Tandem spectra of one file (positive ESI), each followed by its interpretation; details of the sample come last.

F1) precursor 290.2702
{88.0759, 17} C4H10NO+
{118.0865, 7} C5H12NO2+
{242.2469, 100} C15H32NO+ loss of CH4O2
{243.2507, 13}
{272.2650, 6}
{290.2704, 49} precursor
Annotation: Ion formula probably C16H36NO3+. Estimated probability 0.50. Eluted at 5.3 min.
Possible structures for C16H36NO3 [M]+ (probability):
dodecyl-hydroxy-bis(2-hydroxyethyl)azanium, CCCCCCCCCCCC[N+](O)(CCO)CCO 43%
other 57%

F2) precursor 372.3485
{95.0854, 7} C7H11+
{247.9355, 4}
{283.2284, 6}
{283.2639, 100} C18H35O2+ loss of C4H11NO
{284.2649, 13}
{372.3437, 12} precursor
Annotation: Likely 2-hexadecanoyloxyethyl-(2-hydroxyethyl)-dimethylazanium, CCCCCCCCCCCCCCCC(=O)OCC[N+](C)(C)CCO or a close isomer (C22H46NO3, [M]+). Estimated probability 0.81. Eluted at 6.9 min.
Possible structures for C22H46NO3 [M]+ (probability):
2-hexadecanoyloxyethyl-(2-hydroxyethyl)-dimethylazanium, CCCCCCCCCCCCCCCC(=O)OCC[N+](C)(C)CCO 81%
other 19%

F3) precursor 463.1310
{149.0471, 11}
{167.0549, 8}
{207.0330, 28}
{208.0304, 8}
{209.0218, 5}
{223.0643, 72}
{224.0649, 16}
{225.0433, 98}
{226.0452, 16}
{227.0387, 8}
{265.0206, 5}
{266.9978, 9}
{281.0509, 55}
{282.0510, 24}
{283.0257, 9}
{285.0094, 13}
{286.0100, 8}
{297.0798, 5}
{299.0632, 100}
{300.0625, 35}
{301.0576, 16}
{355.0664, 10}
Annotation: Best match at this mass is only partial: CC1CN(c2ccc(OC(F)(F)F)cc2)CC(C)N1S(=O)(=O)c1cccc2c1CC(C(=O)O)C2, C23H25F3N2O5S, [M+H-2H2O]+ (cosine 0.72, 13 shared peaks). Eluted at 7.8 min.

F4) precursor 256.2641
{74.0609, 7} C3H8NO+
{88.0759, 6} C4H10NO+
{97.1014, 5} C7H13+
{102.0902, 11}
{256.2639, 100} precursor
Annotation: Ion formula C16H34NO+; adduct and structure open. Estimated probability 1.00. Eluted at 7.9 min.

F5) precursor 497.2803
{184.8891, 4}
{441.2153, 20} C24H35NaO4P+ loss of C4H8
{442.2184, 9}
{494.5723, 6}
{497.2774, 100} precursor
Annotation: Tentatively bis(2,4-ditert-butylphenyl) hydrogen phosphate, CC(C)(C)c1ccc(OP(=O)(O)Oc2ccc(C(C)(C)C)cc2C(C)(C)C)c(C(C)(C)C)c1 (C28H43O4P, [M+Na]+). Class: Organic phosphoric acids and derivatives. This ion alone may not settle the call. Estimated probability 0.53. Eluted at 8.3 min.

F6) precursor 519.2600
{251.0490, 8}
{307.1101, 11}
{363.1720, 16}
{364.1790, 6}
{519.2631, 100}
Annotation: Ion formula probably C24H40N4NaO5S+. This ion alone may not settle the call. Estimated probability 0.65. Eluted at 8.3 min.

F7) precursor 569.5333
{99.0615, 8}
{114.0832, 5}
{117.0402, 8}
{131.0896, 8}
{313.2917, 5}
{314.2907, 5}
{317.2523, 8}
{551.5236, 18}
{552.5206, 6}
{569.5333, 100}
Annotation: Reads as inorganic or metal-containing ion. This scan alone may not settle the call. Estimated probability 0.78. Eluted at 8.4 min.

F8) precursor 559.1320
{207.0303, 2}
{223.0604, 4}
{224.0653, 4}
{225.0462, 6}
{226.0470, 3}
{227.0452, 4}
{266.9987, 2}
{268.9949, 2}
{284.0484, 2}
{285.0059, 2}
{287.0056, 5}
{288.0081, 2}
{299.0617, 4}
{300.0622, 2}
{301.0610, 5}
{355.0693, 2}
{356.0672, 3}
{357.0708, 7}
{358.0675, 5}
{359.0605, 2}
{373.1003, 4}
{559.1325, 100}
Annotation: Reads as siloxane background ion. This scan alone may not settle the call. Estimated probability 0.93. Eluted at 8.4 min.

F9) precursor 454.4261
{71.0864, 3}
{85.1011, 6} C6H13+
{93.0696, 3}
{95.0849, 2}
{97.1017, 2}
{121.1007, 7} C9H13+
{138.1276, 61} C9H16N+
{139.1315, 6}
{166.1227, 77} C10H16NO+
{167.1274, 10}
{184.1331, 39} C10H18NO2+
{185.1367, 5}
{268.3003, 22} C18H38N+
{269.3040, 4}
{270.3158, 100} C18H40N+
{271.3199, 19}
{272.3218, 2}
{338.3452, 3}
{408.4217, 28} C27H54NO+ loss of CH2O2
{409.4244, 8}
{436.4139, 22} C28H54NO2+ loss of H2O
{437.4181, 8}
Annotation: Tentatively 10-(octadecylamino)-10-oxodecanoic acid, CCCCCCCCCCCCCCCCCCNC(=O)CCCCCCCCC(=O)O or a related isomer (C28H55NO3, [M+H]+). Class: Fatty Acyls. Estimated probability 0.69. Eluted at 9.2 min.
Possible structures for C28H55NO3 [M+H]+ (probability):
10-(octadecylamino)-10-oxodecanoic acid, CCCCCCCCCCCCCCCCCCNC(=O)CCCCCCCCC(=O)O 69%
other 31%

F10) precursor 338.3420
{69.0697, 38} C5H9+
{81.0700, 50} C6H9+
{83.0858, 100} C6H11+
{93.0705, 50} C7H9+
{95.0859, 64} C7H11+
{97.0647, 29} C6H9O+
{97.1013, 85} C7H13+
{100.0755, 32} C5H10NO+
{107.0849, 50} C8H11+
{109.1014, 45} C8H13+
{111.0802, 49} C7H11O+
{114.0918, 34} C6H12NO+
{121.1012, 78} C9H13+
{125.0971, 29} C8H13O+
{128.1067, 37} C7H14NO+
{135.1171, 61} C10H15+
{139.1112, 37} C9H15O+
{149.1319, 63} C11H17+
{163.1478, 39} C12H19+
{303.3039, 43} C22H39+ loss of H2O + NH3
{321.3153, 28} C22H41O+ loss of NH3
{338.3419, 59} precursor
Annotation: Likely formula C22H43NO ([M+H]+, ion C22H44NO+). Class: Fatty Acyls. Estimated probability 0.96. Eluted at 9.2 min.

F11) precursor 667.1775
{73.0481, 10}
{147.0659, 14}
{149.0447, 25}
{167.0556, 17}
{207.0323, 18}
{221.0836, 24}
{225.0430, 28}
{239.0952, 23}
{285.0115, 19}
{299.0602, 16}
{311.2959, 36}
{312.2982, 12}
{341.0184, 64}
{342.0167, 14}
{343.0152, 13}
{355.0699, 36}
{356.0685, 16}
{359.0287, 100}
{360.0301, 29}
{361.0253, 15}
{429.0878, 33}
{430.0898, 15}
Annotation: Reads as siloxane background ion. Estimated probability 0.95. Eluted at 9.5 min.

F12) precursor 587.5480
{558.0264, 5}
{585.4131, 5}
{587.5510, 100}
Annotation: Ion formula C36H72N2NaO2+; adduct and structure open. This ion alone may not settle the call. Eluted at 9.6 min.

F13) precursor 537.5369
{223.0640, 5}
{256.2646, 8} C16H34NO+
{281.2969, 15}
{282.2805, 100} C18H36NO+
{283.2831, 18}
{285.0140, 8}
{299.3070, 12} C18H39N2O+
{300.3134, 5}
{310.3160, 4}
{311.2995, 5}
{318.7961, 6}
{355.0754, 5}
Annotation: Tentatively N-[2-(hexadecanoylamino)ethyl]hexadecanamide, CCCCCCCCCCCCCCCC(=O)NCCNC(=O)CCCCCCCCCCCCCCC or a related isomer (C34H68N2O2, [M+H]+). Class: Fatty Acyls. Estimated probability 0.66. Eluted at 9.6 min.
Possible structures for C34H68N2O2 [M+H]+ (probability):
N-[2-(hexadecanoylamino)ethyl]hexadecanamide, CCCCCCCCCCCCCCCC(=O)NCCNC(=O)CCCCCCCCCCCCCCC 66%
other 34%

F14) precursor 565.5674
{281.2961, 16} C18H37N2+
{282.2800, 96} C18H36NO+
{283.2821, 18}
{284.2877, 1}
{299.3064, 25} C18H39N2O+
{300.3105, 6}
{309.3267, 17} C20H41N2+
{310.3114, 100} C20H40NO+
{311.3134, 20}
{312.3191, 3}
{327.3372, 20} C20H43N2O+
{328.3385, 4}
{565.5691, 7} precursor
Annotation: Likely N-[2-(hexadecanoylamino)ethyl]octadecanamide, CCCCCCCCCCCCCCCCCC(=O)NCCNC(=O)CCCCCCCCCCCCCCC or a close isomer (C36H72N2O2, [M+H]+). Estimated probability 0.73. Eluted at 9.7 min.
Possible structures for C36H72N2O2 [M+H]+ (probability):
N-[2-(hexadecanoylamino)ethyl]octadecanamide, CCCCCCCCCCCCCCCCCC(=O)NCCNC(=O)CCCCCCCCCCCCCCC 73%
other 27%

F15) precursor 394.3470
{134.0956, 17} C9H12N+
{322.2568, 8}
{323.2570, 8}
{394.3489, 100} precursor
Annotation: Likely DODPA, CC(C)(C)CC(C)(C)c1ccc(Nc2ccc(C(C)(C)CC(C)(C)C)cc2)cc1 or a close isomer (C28H43N, [M+H]+). This scan alone may not settle the call. Estimated probability 0.76. Eluted at 9.9 min.
Possible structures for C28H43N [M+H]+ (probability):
DODPA, CC(C)(C)CC(C)(C)c1ccc(Nc2ccc(C(C)(C)CC(C)(C)C)cc2)cc1 43%
CCCCCC(C)(C)c1ccc(Nc2ccc(C(C)(C)CCCCC)cc2)cc1 12%
CCC(C)(C)C(C)(C)c1ccc(Nc2ccc(C(C)(C)C(C)(C)CC)cc2)cc1 4%
CCCC(C)C(C)(C)c1ccc(Nc2ccc(C(C)(C)C(C)CCC)cc2)cc1 3%
other 38%

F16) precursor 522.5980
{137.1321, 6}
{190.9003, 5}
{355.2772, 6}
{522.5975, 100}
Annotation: Ion formula C36H76N+; adduct and structure open. Eluted at 10.0 min.

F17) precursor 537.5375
{80.9470, 5}
{223.0613, 5}
{281.2976, 12}
{282.2794, 100} C18H36NO+
{283.2824, 27}
{284.2953, 4}
{285.0109, 5}
{299.0602, 5}
{299.3095, 18}
{300.3120, 4}
{309.1008, 8}
{318.7955, 6}
{336.7984, 7}
{356.0625, 6}
{363.7878, 11}
{365.1711, 8}
{366.1696, 4}
{371.1683, 4}
{408.7871, 8}
{426.7962, 8}
{453.7808, 7}
{537.5424, 5}
Annotation: Tentatively N-[2-(hexadecanoylamino)ethyl]hexadecanamide, CCCCCCCCCCCCCCCC(=O)NCCNC(=O)CCCCCCCCCCCCCCC or a related isomer (C34H68N2O2, [M+H]+). Class: Fatty Acyls. This scan alone may not settle the call. Estimated probability 0.67. Eluted at 10.1 min.
Possible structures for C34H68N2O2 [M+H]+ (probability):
N-[2-(hexadecanoylamino)ethyl]hexadecanamide, CCCCCCCCCCCCCCCC(=O)NCCNC(=O)CCCCCCCCCCCCCCC 67%
other 33%

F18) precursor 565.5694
{80.9499, 4}
{281.2938, 12} C18H37N2+
{282.2807, 93} C18H36NO+
{283.2824, 22}
{299.3058, 29} C18H39N2O+
{300.3047, 7}
{309.3318, 18}
{310.3119, 100} C20H40NO+
{311.3172, 9}
{327.3349, 22}
{562.3387, 4}
{562.3990, 5}
{563.3681, 7}
{565.5709, 7} precursor
Annotation: Likely N-[2-(hexadecanoylamino)ethyl]octadecanamide, CCCCCCCCCCCCCCCCCC(=O)NCCNC(=O)CCCCCCCCCCCCCCC or a close isomer (C36H72N2O2, [M+H]+). Class: Fatty Acyls. Estimated probability 0.73. Eluted at 10.2 min.
Possible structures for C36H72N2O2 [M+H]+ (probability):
N-[2-(hexadecanoylamino)ethyl]octadecanamide, CCCCCCCCCCCCCCCCCC(=O)NCCNC(=O)CCCCCCCCCCCCCCC 73%
other 27%

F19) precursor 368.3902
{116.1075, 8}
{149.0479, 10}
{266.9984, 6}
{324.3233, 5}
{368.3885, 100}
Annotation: Ion formula C24H50NO+; adduct and structure open. This scan alone may not settle the call. Eluted at 10.5 min.

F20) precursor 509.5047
{226.2171, 16} C14H28NO+
{227.2199, 3}
{243.2439, 4}
{253.2639, 14} C16H33N2+
{254.2480, 100} C16H32NO+
{255.2524, 21}
{256.2558, 1}
{271.2751, 19} C16H35N2O+
{272.2794, 4}
{281.2956, 14} C18H37N2+
{282.2301, 2}
{282.2800, 95} C18H36NO+
{283.2829, 21}
{284.2825, 2}
{299.3058, 15} C18H39N2O+
{300.3087, 5}
{309.3254, 2}
{310.3117, 17} C20H40NO+
{311.3174, 5}
{327.3366, 3}
{507.3321, 3}
{509.4990, 3} precursor
Annotation: Tentatively N-[2-(tetradecanoylamino)ethyl]hexadecanamide, CCCCCCCCCCCCCCCC(=O)NCCNC(=O)CCCCCCCCCCCCC or a related isomer (C32H64N2O2, [M+H]+). Class: Fatty Acyls. Estimated probability 0.50. Eluted at 10.7 min.
Possible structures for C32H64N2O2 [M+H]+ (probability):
N-[2-(tetradecanoylamino)ethyl]hexadecanamide, CCCCCCCCCCCCCCCC(=O)NCCNC(=O)CCCCCCCCCCCCC 50%
other 50%

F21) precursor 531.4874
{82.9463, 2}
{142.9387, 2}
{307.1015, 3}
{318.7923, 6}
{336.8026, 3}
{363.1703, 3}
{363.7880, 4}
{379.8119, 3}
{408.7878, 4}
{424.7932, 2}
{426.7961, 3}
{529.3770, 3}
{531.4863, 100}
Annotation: Ion formula C32H64N2NaO2+; adduct and structure open. This ion alone may not settle the call. Eluted at 10.7 min.

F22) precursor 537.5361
{190.9018, 4}
{223.0621, 4}
{256.2665, 3}
{273.7931, 3}
{281.2953, 21} C18H37N2+
{282.2801, 100} C18H36NO+
{283.2852, 13}
{299.3059, 12} C18H39N2O+
{300.3079, 8}
{318.7923, 14}
{319.7971, 4}
{336.8030, 8}
{355.0714, 4}
{363.7904, 12}
{364.1731, 4}
{365.1718, 6}
{381.7999, 8}
{408.7860, 16}
{426.7913, 6}
{453.7854, 9}
{471.7942, 4}
{499.2776, 4}
Annotation: Tentatively N-[2-(hexadecanoylamino)ethyl]hexadecanamide, CCCCCCCCCCCCCCCC(=O)NCCNC(=O)CCCCCCCCCCCCCCC or a related isomer (C34H68N2O2, [M+H]+). Class: Fatty Acyls. Estimated probability 0.64. Eluted at 10.7 min.
Possible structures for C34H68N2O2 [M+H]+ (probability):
N-[2-(hexadecanoylamino)ethyl]hexadecanamide, CCCCCCCCCCCCCCCC(=O)NCCNC(=O)CCCCCCCCCCCCCCC 64%
other 36%

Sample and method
Sample origin: Acinonyx jubatus
MS platform: maXis
Preparation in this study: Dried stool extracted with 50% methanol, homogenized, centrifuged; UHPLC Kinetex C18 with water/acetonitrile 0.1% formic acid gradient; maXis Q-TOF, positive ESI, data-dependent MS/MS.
Run type: standard
Title: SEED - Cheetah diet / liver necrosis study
